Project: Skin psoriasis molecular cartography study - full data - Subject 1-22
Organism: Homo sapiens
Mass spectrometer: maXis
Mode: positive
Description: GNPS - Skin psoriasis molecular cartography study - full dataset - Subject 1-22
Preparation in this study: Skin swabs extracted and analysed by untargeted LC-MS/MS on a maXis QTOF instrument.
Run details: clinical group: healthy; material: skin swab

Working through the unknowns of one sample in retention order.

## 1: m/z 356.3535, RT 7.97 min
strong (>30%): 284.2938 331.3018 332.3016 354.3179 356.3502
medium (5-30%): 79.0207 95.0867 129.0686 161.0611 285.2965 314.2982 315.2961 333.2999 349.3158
Ion formula probably C22H46NO2+. This scan alone may not settle the call. Some main peaks are unassigned, so the spectrum may be mixed.

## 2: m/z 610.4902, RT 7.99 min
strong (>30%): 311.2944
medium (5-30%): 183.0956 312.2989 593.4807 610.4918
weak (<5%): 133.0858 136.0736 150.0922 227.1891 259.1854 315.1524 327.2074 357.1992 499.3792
[M+NH4]+ of C32H64O9; a weak lead is CCCCCCCCCCCCCCCCCC(=O)OCCOCCOCCOCCOCCOCCOCCO or something close to it. Class: Fatty Acyls. This scan alone may not settle the call. Estimated probability 0.52.
Structure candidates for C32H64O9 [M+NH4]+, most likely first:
CCCCCCCCCCCCCCCCCC(=O)OCCOCCOCCOCCOCCOCCOCCO (52%)
something else (48%)
Annotated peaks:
610.4918: C32H68NO9+ (precursor)
311.2944: C20H39O2+

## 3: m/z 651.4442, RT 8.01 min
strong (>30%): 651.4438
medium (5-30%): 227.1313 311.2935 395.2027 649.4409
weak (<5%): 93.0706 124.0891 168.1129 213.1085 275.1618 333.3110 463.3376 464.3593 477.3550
Ion formula probably C35H64NaO9+. Another ion of the same compound would help confirm this. Estimated probability 0.77.
Annotated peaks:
463.3376: C26H48NaO5+
395.2027: C19H32NaO7+
333.3110: C21H42NaO+
311.2935: C20H39O2+
213.1085: C9H18NaO4+
93.0706: C7H9+

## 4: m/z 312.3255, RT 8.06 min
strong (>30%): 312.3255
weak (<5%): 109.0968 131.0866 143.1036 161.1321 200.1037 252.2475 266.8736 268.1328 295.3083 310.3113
Ion formula probably C20H42NO+. This scan alone may not settle the call.

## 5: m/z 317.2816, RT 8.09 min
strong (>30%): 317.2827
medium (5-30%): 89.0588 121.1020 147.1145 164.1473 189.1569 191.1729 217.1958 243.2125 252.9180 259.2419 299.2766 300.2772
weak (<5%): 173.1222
Ion formula probably C22H37O+. This scan alone may not settle the call.

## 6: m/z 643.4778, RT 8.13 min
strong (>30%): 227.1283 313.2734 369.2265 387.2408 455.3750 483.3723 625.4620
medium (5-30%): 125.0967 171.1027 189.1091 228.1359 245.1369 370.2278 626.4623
Ion formula C36H67O9+; adduct and structure open. This scan alone may not settle the call. Estimated probability 0.96.
Annotated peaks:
625.4620: C36H65O8+
455.3750: C27H51O5+
369.2265: C20H33O6+
313.2734: C19H37O3+
245.1369: C12H21O5+
227.1283: C12H19O4+
171.1027: C9H15O3+
125.0967: C8H13O+

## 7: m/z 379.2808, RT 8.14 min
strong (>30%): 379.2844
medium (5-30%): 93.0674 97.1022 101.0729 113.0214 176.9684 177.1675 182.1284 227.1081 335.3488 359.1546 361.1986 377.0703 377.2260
Ion formula C21H40NaO4+; adduct and structure open. Another ion of the same compound would help confirm this.

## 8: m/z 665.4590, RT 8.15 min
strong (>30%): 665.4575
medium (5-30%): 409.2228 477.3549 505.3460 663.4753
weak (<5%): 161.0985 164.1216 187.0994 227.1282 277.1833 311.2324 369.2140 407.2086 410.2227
Ion formula C36H66NaO9+; adduct and structure open. Another ion of the same compound would help confirm this.

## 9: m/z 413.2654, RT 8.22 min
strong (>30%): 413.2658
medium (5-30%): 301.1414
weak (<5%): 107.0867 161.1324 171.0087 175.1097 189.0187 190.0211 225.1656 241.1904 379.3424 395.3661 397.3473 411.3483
Ion C24H38NaO4+, likely [M+Na]+ of C24H38O4; structure open.

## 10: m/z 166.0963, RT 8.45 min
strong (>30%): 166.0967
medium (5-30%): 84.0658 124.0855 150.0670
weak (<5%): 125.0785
Ion formula probably C8H12N3O+. This scan alone may not settle the call.

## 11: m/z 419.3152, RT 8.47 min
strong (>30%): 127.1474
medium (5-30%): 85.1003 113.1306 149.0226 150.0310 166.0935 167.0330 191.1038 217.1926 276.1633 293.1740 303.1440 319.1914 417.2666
[M+H]+ of C26H42O4; a weak lead is Diisononyl phthalate, CC(C)CCCCCCOC(=O)c1ccccc1C(=O)OCCCCCCC(C)C or something close to it. Class: Benzene and substituted derivatives. Estimated probability 0.60.
Structure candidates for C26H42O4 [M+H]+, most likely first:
Diisononyl phthalate, CC(C)CCCCCCOC(=O)c1ccccc1C(=O)OCCCCCCC(C)C (40%)
Bis(3,5,5-trimethylhexyl) phthalate, CC(CCOC(=O)c1ccccc1C(=O)OCCC(C)CC(C)(C)C)CC(C)(C)C (10%)
Dinonyl phthalate, CCCCCCCCCOC(=O)c1ccccc1C(=O)OCCCCCCCCC (7%)
bis(2,3-dimethylheptan-2-yl) benzene-1,2-dicarboxylate, CCCCC(C)C(C)(C)OC(=O)c1ccccc1C(=O)OC(C)(C)C(C)CCCC (5%)
Di(2,6-dimethyl-4-heptyl) phthalate, CC(C)CC(CC(C)C)OC(=O)c1ccccc1C(=O)OC(CC(C)C)CC(C)C (4%)
something else (34%)
Annotated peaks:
319.1914: C19H27O4+
293.1740: C17H25O4+
167.0330: C8H7O4+
149.0226: C8H5O3+
127.1474: C9H19+
85.1003: C6H13+

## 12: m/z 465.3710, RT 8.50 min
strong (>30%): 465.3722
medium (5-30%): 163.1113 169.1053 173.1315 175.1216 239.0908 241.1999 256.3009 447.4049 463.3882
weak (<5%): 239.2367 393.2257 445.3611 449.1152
Ion formula probably C30H50NaO2+. Another ion of the same compound would help confirm this.

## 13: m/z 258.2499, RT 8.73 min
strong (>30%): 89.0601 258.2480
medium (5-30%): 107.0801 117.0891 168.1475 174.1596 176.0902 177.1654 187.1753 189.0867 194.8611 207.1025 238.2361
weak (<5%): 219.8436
Formula: undetermined. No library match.

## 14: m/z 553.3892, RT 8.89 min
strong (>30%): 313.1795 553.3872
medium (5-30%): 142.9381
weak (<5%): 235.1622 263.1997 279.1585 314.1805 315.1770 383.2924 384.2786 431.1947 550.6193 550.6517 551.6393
[M+Na]+ of C33H54O5; a weak lead is vitamin e succinate, Cc1c(C)c2c(c(C)c1OC(=O)CCC(=O)O)CCC(C)(CCCC(C)CCCC(C)CCCC(C)C)O2 or something close to it. This scan alone may not settle the call. Estimated probability 0.53.
Structure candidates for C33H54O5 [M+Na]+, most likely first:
vitamin e succinate, Cc1c(C)c2c(c(C)c1OC(=O)CCC(=O)O)CCC(C)(CCCC(C)CCCC(C)CCCC(C)C)O2 (53%)
something else (47%)

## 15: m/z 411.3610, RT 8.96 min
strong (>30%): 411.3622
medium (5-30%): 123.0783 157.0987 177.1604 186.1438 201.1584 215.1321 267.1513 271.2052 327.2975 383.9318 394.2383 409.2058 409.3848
Ion formula probably C29H47O+. This scan alone may not settle the call.

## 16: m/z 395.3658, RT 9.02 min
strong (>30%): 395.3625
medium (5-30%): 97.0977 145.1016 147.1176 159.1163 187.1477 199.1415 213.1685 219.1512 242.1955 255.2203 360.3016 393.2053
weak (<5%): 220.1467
Ion formula probably C27H48Na+. This scan alone may not settle the call.

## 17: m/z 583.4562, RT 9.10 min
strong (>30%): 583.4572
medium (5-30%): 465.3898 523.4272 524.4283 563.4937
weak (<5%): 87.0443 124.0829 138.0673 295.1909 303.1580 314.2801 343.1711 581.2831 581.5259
Small ions: 87.0443 C4H7O2+. Formula: undetermined. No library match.

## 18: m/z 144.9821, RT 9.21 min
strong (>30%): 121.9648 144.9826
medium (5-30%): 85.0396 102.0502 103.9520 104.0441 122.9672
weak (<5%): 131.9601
Reads as inorganic or metal-containing ion. Estimated probability 0.80.

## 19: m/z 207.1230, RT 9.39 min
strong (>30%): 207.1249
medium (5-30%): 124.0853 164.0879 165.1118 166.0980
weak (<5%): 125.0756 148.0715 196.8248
Ion formula C10H15N4O+; adduct and structure open. This scan alone may not settle the call.

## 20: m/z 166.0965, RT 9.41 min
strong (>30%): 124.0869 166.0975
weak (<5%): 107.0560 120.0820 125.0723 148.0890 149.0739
Ion formula probably C8H12N3O+. This scan alone may not settle the call. Estimated probability 0.63.
Annotated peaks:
166.0975: C8H12N3O+ (precursor)
124.0869: C6H10N3+

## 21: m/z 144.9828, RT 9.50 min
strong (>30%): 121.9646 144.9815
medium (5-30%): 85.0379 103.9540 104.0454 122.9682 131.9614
Ion formula probably C5H2N2NaS+. This scan alone may not settle the call. Some main peaks are unassigned, so the spectrum may be mixed.

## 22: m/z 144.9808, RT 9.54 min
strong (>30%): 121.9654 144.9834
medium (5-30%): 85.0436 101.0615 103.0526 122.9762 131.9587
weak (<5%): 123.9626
Reads as inorganic or metal-containing ion. Estimated probability 0.80.

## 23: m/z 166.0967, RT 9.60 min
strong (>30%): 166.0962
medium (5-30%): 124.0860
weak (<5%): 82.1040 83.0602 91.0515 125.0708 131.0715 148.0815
Ion formula probably C8H12N3O+. Estimated probability 0.84.
Annotated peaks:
166.0962: C8H12N3O+ (precursor)
125.0708: C6H9N2O+
124.0860: C6H10N3+
83.0602: C4H7N2+

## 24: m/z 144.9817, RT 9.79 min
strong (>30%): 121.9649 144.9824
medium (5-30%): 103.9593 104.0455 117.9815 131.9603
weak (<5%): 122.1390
Reads as inorganic or metal-containing ion. Estimated probability 0.80.

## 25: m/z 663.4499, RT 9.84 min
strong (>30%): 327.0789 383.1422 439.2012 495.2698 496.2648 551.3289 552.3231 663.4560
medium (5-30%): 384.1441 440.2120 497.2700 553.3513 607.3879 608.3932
Likely Tris(2,4-di-tert-butylphenyl)phosphate, CC(C)(C)c1ccc(OP(=O)(Oc2ccc(C(C)(C)C)cc2C(C)(C)C)Oc2ccc(C(C)(C)C)cc2C(C)(C)C)c(C(C)(C)C)c1 (C42H63O4P, [M+H]+).

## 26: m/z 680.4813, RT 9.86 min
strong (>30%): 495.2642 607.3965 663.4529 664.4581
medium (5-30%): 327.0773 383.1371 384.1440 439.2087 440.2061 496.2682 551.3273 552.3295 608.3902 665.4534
Likely Tris(2,4-di-tert-butylphenyl)phosphate, CC(C)(C)c1ccc(OP(=O)(Oc2ccc(C(C)(C)C)cc2C(C)(C)C)Oc2ccc(C(C)(C)C)cc2C(C)(C)C)c(C(C)(C)C)c1 (C42H63O4P, [M+NH4]+). Class: Organic phosphoric acids and derivatives. Estimated probability 0.77.
Structure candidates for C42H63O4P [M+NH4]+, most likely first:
Tris(2,4-di-tert-butylphenyl)phosphate, CC(C)(C)c1ccc(OP(=O)(Oc2ccc(C(C)(C)C)cc2C(C)(C)C)Oc2ccc(C(C)(C)C)cc2C(C)(C)C)c(C(C)(C)C)c1 (77%)
something else (23%)
Annotated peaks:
665.4534: C41H64NO4P+•
664.4581: C42H65O4P+•
663.4529: C42H64O4P+
608.3902: C37H55NO4P+
551.3273: C34H48O4P+
495.2642: C30H40O4P+
327.0773: C18H16O4P+

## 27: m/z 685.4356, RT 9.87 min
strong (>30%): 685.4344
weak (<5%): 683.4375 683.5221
Ion formula C42H63NaO4P+; adduct and structure open. Another ion of the same compound would help confirm this.

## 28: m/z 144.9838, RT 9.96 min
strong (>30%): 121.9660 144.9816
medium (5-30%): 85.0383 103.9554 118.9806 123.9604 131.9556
Ion formula probably C5H2N2NaS+. This scan alone may not settle the call.
